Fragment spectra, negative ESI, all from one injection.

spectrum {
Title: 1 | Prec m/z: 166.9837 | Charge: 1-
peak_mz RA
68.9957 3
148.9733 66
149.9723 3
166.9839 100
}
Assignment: Reads as inorganic or metal-containing ion. A better scan would help confirm this. It comes off at 8.3 min. Collision energy 30.

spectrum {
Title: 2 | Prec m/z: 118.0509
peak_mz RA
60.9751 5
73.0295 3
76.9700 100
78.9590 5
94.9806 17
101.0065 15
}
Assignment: Tentative composition C4H8NO3-. Much of the strong signal is not assigned to this ion. It comes off at 8.3 min. Collision energy 30.

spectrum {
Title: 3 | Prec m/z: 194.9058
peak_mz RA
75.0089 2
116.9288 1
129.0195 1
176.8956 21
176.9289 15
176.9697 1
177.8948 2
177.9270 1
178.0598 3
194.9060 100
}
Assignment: Reads as inorganic or metal-containing ion. It comes off at 8.3 min. Collision energy 30.

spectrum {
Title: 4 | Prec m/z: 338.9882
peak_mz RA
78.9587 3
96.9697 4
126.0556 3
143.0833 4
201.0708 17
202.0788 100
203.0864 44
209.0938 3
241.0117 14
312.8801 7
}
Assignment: Tentative composition C6H13O12P2-. Much of the strong signal is not assigned to this ion. The spectrum may be mixed. It comes off at 8.3 min. Collision energy 30.

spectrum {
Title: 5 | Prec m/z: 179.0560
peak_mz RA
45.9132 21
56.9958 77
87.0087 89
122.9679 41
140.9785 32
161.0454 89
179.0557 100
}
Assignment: Likely myo-Inositol, OC1C(O)C(O)C(O)C(O)C1O or a close isomer (C6H12O6, [M-H]-). The spectrum may be mixed. It comes off at 8.3 min. Collision energy 30.
Peaks: m/z 179.0557 C6H11O6- (precursor); m/z 161.0454 C6H9O5- (H2O lost); m/z 87.0087 C3H3O3- (C3H8O3 lost)
Possible structures for C6H12O6 [M-H]- (probability): myo-Inositol, OC1C(O)C(O)C(O)C(O)C1O, p=0.85; none of these, p=0.15

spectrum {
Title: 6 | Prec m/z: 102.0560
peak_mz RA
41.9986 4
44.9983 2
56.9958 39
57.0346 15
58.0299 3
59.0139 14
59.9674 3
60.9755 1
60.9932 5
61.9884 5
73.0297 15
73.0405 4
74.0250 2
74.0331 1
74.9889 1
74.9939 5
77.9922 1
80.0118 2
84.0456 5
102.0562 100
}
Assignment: The ion is C4H8NO2-. A better scan would help confirm this. It comes off at 8.3 min. Collision energy 30.

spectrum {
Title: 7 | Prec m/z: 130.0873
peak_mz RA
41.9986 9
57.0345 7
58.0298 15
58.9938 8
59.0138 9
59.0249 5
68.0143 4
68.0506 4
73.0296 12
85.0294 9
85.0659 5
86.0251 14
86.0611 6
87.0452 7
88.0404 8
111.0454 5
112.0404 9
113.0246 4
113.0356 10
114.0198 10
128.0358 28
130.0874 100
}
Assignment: The ion is C6H12NO2-. It comes off at 8.3 min. Collision energy 30.
Peaks: m/z 130.0874 C6H12NO2- (precursor); m/z 88.0404 C3H6NO2- (C3H6 lost); m/z 87.0452 C4H7O2- (C2H5N lost); m/z 86.0611 C4H8NO- (C2H4O lost); m/z 86.0251 C3H4NO2- (C3H8 lost); m/z 85.0659 C5H9O- (CH3NO lost); m/z 85.0294 C4H5O2- (C2H7N lost); m/z 73.0296 C3H5O2- (C3H7N lost); m/z 68.0506 C4H6N- (C2H6O2 lost); m/z 68.0143 C3H2NO- (C3H10O lost); m/z 59.0138 C2H3O2- (C4H9N lost); m/z 58.0298 C2H4NO- (C4H8O lost); m/z 57.0345 C3H5O- (C3H7NO lost); m/z 41.9986 CNO- (C5H12O lost)

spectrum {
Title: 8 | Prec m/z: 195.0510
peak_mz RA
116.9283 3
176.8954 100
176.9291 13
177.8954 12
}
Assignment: Tentative composition C6H11O7-. The spectrum may be mixed. It comes off at 8.3 min. Collision energy 30.

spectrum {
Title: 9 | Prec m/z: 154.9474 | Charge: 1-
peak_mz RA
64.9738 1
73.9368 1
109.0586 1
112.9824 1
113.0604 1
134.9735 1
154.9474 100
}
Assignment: Reads as inorganic or metal-containing ion. It comes off at 8.3 min. Collision energy 30.

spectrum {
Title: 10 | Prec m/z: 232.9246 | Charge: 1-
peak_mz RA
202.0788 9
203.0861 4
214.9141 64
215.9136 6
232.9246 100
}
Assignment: Reads as inorganic or metal-containing ion. It comes off at 8.3 min. Collision energy 30.

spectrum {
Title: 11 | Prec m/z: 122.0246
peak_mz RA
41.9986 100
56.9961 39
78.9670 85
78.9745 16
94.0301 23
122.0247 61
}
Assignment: The ion is C6H4NO2-. It comes off at 8.3 min. Collision energy 30.

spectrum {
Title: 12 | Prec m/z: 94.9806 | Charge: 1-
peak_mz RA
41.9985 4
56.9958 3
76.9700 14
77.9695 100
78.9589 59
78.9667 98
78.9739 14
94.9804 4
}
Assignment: Reads as inorganic or metal-containing ion. It comes off at 8.3 min. Collision energy 30.

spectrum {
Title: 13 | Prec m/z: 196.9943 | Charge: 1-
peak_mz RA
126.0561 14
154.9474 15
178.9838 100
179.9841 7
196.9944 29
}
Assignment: Mass differences fit H2O to 178.9838, C3H6 to 154.9474. Ranked ion formulas (unconfirmed): C5H9O4S2- (65% of fragment height). Top candidate: [M-H]- of C5H10O4S2. Assuming C5H9O4S2-: main product ions: 178.9838 C5H7O3S2-, 154.9474 C2H3O4S2-. It comes off at 8.3 min. Collision energy 30.

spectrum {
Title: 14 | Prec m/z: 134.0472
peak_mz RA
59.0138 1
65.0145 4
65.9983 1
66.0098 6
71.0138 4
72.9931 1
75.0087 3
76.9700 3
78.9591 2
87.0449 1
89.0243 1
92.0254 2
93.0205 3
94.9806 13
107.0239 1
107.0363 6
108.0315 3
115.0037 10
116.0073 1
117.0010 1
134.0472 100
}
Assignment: The ion is C5H4N5-. It comes off at 8.3 min. Collision energy 30.

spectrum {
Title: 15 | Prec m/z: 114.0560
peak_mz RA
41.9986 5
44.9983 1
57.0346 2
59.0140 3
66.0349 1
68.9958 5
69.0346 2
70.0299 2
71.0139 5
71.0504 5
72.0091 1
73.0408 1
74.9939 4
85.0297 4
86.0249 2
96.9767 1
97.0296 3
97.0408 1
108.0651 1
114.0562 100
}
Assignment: The ion is C5H8NO2-. It comes off at 8.3 min. Collision energy 30.
Peaks: m/z 114.0562 C5H8NO2- (precursor); m/z 97.0296 C5H5O2- (NH3 lost); m/z 86.0249 C3H4NO2- (C2H4 lost); m/z 85.0297 C4H5O2- (CH3N lost); m/z 72.0091 C2H2NO2- (C3H6 lost); m/z 71.0504 C4H7O- (HNCO lost); m/z 71.0139 C3H3O2- (C2H5N lost); m/z 70.0299 C3H4NO- (C2H4O lost); m/z 69.0346 C4H5O- (CH3NO lost); m/z 66.0349 C4H4N- (CH4O2 lost); m/z 59.0140 C2H3O2- (C3H5N lost); m/z 57.0346 C3H5O- (C2H3NO lost); m/z 44.9983 CHO2- (C4H7N lost); m/z 41.9986 CNO- (C4H8O lost)

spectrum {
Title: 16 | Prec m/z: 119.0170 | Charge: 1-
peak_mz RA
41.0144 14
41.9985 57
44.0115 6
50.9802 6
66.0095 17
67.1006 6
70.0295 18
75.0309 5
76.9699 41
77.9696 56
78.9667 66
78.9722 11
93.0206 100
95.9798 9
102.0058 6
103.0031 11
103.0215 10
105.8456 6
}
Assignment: Mass differences fit C3H6 to 76.9699. It comes off at 8.3 min. Collision energy 30.

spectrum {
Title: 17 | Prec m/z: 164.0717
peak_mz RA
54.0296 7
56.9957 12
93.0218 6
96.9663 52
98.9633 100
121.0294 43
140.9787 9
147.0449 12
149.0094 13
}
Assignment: The ion is C9H10NO2-. The spectrum may be mixed. It comes off at 8.3 min. Collision energy 30.

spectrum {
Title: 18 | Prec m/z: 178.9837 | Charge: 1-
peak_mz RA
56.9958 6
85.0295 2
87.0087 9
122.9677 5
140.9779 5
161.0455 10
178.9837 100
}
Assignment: Unknown. It comes off at 8.3 min. Collision energy 30.

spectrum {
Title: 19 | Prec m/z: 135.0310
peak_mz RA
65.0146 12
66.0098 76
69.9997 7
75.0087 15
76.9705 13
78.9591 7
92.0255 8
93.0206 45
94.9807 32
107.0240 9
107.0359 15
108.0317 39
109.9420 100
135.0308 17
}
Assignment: Tentative composition C5H3N4O-. The spectrum may be mixed. It comes off at 8.3 min. Collision energy 30.

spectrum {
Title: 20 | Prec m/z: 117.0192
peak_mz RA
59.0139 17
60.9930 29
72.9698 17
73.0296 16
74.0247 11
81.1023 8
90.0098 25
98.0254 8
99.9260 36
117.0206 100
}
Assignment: The ion is C4H5O4-. A better scan would help confirm this. It comes off at 8.3 min. Collision energy 30.

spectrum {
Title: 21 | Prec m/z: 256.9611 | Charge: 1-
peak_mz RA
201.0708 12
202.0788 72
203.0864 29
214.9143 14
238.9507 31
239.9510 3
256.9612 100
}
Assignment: Reads as inorganic or metal-containing ion. A better scan would help confirm this. It comes off at 8.3 min. Collision energy 30.

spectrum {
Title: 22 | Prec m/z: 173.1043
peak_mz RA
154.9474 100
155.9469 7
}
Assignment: Likely formula C6H14N4O2 ([M-H]-, ion C6H13N4O2-). Much of the strong signal is not assigned to this ion. The spectrum may be mixed. It comes off at 8.3 min. Collision energy 30.

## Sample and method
Acquired on: Thermo Orbitrap Exploris 120
Study design: Untargeted metabolomics of wild-type and CRISPR TIGAR-knockout HT-29 Cl.16E goblet-like colon cells grown in bicarbonate-free DMEM with dialyzed serum. The design compares knockout with wild type, three biological replicates each, to see effects on the pentose phosphate pathway.
Run type: pooled QC
Sample: chromatography: HILIC; ACQUITY UPLC BEH Amide (150 x 2.1 mm, 1.7 μm); material: Tumor cells
Title: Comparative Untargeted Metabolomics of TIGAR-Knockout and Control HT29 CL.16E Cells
